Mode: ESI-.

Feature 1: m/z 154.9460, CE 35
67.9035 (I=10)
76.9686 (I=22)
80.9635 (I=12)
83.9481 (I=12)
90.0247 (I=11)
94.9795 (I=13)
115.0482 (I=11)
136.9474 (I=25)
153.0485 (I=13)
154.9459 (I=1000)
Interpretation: Reads as inorganic or metal-containing ion. Estimated probability 0.80. The spectrum may be mixed. Observed at 15.7 min.

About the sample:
Source: Mus musculus
Instrument: Thermo Q Exactive Orbitrap
Preparation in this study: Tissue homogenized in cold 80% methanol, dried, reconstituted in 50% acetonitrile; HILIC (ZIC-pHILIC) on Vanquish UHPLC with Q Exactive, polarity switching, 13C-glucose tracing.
Run details: material: placenta; genotype: wild type; method: HILIC, polarity switching, 13C-glucose tracing; chromatography: HILIC; SeQuant ZIC-HILIC (150 x 2.1mm,5um)
Data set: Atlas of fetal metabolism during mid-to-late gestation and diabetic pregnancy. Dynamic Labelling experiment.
